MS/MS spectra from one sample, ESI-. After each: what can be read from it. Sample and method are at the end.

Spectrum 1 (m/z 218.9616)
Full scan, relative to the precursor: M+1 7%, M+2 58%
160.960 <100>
The ion is C8H5Cl2O3-. This scan alone may not settle the call. Much of the strong signal is not assigned to this ion. Retention time: 50.1 min. CE 35.

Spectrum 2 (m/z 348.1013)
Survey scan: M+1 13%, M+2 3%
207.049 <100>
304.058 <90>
Tentatively Ampicillin, CC1(C)SC2C(NC(=O)C(N)c3ccccc3)C(=O)N2C1C(=O)O or a related isomer (C16H19N3O4S, [M-H]-). This scan alone may not settle the call. Confidence 0.56. Retention time: 50.1 min. CE 35.
Structure candidates for C16H19N3O4S [M-H]-, most likely first: Ampicillin, CC1(C)SC2C(NC(=O)C(N)c3ccccc3)C(=O)N2C1C(=O)O 56% | CC1(C)SC2CN(NC(=O)Cc3ccccc3)C(=O)N2C1C(=O)O 6% | Penicillin T, CC1(C)SC2C(NC(=O)Cc3ccc(N)cc3)C(=O)N2C1C(=O)O 6% | cephradine, CC1=C(C(=O)O)N2C(=O)C(NC(=O)C(N)C3=CCC=CC3)C2SC1 4% | none of these 28%
Peak assignments: 207.049 C11H11O2S-

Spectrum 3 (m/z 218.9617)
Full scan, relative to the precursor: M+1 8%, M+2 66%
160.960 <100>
The ion is C8H5Cl2O3-. Much of the strong signal is not assigned to this ion. Retention time: 50.1 min. CE 35.

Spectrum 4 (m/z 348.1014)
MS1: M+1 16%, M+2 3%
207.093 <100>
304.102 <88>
Tentatively Ampicillin, CC1(C)SC2C(NC(=O)C(N)c3ccccc3)C(=O)N2C1C(=O)O or a related isomer (C16H19N3O4S, [M-H]-). This scan alone may not settle the call. Confidence 0.56. Retention time: 50.1 min. CE 35.
Structure candidates for C16H19N3O4S [M-H]-, most likely first: Ampicillin, CC1(C)SC2C(NC(=O)C(N)c3ccccc3)C(=O)N2C1C(=O)O 56% | CC1(C)SC2CN(NC(=O)Cc3ccccc3)C(=O)N2C1C(=O)O 6% | Penicillin T, CC1(C)SC2C(NC(=O)Cc3ccc(N)cc3)C(=O)N2C1C(=O)O 6% | cephradine, CC1=C(C(=O)O)N2C(=O)C(NC(=O)C(N)C3=CCC=CC3)C2SC1 4% | none of these 28%
Peak assignments: 207.093 C14H11N2-

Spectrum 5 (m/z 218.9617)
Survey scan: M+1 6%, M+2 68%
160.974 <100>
Best ion formula, uncertain: C8H5Cl2O3-. Much of the strong signal is not assigned to this ion. Retention time: 50.1 min. CE 35.

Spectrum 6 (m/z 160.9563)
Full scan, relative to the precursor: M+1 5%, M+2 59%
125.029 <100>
The ion is C6H3Cl2O-. Possibly formed in the source. Much of the strong signal is not assigned to this ion. Retention time: 50.1 min. CE 35.

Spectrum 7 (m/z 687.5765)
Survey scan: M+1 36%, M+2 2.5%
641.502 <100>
Reads as inorganic or metal-containing ion. This scan alone may not settle the call. Confidence 0.78. Retention time: 50.1 min. CE 35.

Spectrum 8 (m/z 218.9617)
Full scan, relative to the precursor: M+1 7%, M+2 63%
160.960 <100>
The ion is C8H5Cl2O3-. Much of the strong signal is not assigned to this ion. Retention time: 50.2 min. CE 35.

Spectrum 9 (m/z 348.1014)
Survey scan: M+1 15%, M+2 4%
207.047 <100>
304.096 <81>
Tentatively Ampicillin, CC1(C)SC2C(NC(=O)C(N)c3ccccc3)C(=O)N2C1C(=O)O or a related isomer (C16H19N3O4S, [M-H]-). This scan alone may not settle the call. Confidence 0.56. Retention time: 50.2 min. CE 35.
Structure candidates for C16H19N3O4S [M-H]-, most likely first: Ampicillin, CC1(C)SC2C(NC(=O)C(N)c3ccccc3)C(=O)N2C1C(=O)O 56% | CC1(C)SC2CN(NC(=O)Cc3ccccc3)C(=O)N2C1C(=O)O 6% | Penicillin T, CC1(C)SC2C(NC(=O)Cc3ccc(N)cc3)C(=O)N2C1C(=O)O 6% | cephradine, CC1=C(C(=O)O)N2C(=O)C(NC(=O)C(N)C3=CCC=CC3)C2SC1 4% | none of these 28%

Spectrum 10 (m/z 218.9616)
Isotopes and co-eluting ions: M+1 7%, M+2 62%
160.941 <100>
The ion is C8H5Cl2O3-. This scan alone may not settle the call. Much of the strong signal is not assigned to this ion. Retention time: 50.2 min. CE 35.

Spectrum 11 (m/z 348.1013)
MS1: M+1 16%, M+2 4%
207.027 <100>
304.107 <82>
Tentatively Ampicillin, CC1(C)SC2C(NC(=O)C(N)c3ccccc3)C(=O)N2C1C(=O)O or a related isomer (C16H19N3O4S, [M-H]-). This scan alone may not settle the call. Confidence 0.54. Retention time: 50.2 min. CE 35.
Structure candidates for C16H19N3O4S [M-H]-, most likely first: Ampicillin, CC1(C)SC2C(NC(=O)C(N)c3ccccc3)C(=O)N2C1C(=O)O 54% | Penicillin T, CC1(C)SC2C(NC(=O)Cc3ccc(N)cc3)C(=O)N2C1C(=O)O 4% | none of these 42%

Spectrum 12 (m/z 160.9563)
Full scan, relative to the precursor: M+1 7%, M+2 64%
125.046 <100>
The ion is C6H3Cl2O-. Possibly formed in the source. Much of the strong signal is not assigned to this ion. Retention time: 50.2 min. CE 35.

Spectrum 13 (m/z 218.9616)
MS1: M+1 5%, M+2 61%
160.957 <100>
The ion is C8H5Cl2O3-. Confidence 0.96. Retention time: 50.2 min. CE 35.
Peak assignments: 160.957 C6H3Cl2O-

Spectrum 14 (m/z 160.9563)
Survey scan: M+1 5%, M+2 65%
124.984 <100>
The ion is C6H3Cl2O-. Possibly formed in the source. Much of the strong signal is not assigned to this ion. Retention time: 50.2 min. CE 35.

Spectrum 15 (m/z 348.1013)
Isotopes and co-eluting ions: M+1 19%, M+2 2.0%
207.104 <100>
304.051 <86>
Tentatively Ampicillin, CC1(C)SC2C(NC(=O)C(N)c3ccccc3)C(=O)N2C1C(=O)O or a related isomer (C16H19N3O4S, [M-H]-). This scan alone may not settle the call. Confidence 0.54. Retention time: 50.2 min. CE 35.
Structure candidates for C16H19N3O4S [M-H]-, most likely first: Ampicillin, CC1(C)SC2C(NC(=O)C(N)c3ccccc3)C(=O)N2C1C(=O)O 54% | Penicillin T, CC1(C)SC2C(NC(=O)Cc3ccc(N)cc3)C(=O)N2C1C(=O)O 4% | none of these 42%
Peak assignments: 207.104 C12H15O3-

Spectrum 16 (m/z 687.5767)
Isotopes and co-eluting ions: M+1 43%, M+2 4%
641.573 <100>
Reads as inorganic or metal-containing ion. This scan alone may not settle the call. Confidence 0.78. Retention time: 50.2 min. CE 35.

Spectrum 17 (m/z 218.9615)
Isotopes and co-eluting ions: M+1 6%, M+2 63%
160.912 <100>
The ion is C8H5Cl2O3-. This scan alone may not settle the call. Much of the strong signal is not assigned to this ion. Retention time: 50.2 min. CE 35.

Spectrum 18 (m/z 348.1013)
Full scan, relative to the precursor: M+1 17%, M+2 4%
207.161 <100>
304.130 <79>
Best ion formula, uncertain: C16H18N3O4S-. This scan alone may not settle the call. Much of the strong signal is not assigned to this ion. Retention time: 50.3 min. CE 35.

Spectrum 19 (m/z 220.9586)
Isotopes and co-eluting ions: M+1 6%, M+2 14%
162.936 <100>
Tentatively 2,4-Dichlorophenoxyacetic acid, O=C(O)COc1ccc(Cl)cc1Cl (C8H6Cl2O3, [M-H]-). What was isolated is the M+2 isotope of that ion. Confidence 0.61. Retention time: 50.3 min. CE 35.

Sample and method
Listed for the study as a whole: Jatropha curcas, blank sample
Mass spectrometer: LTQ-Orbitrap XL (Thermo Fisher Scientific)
Run details: dev stage: stage 2; isolate: KDRI2022_SE15_JC0002; organism: Jatropha curcas; tissue: fruit
Data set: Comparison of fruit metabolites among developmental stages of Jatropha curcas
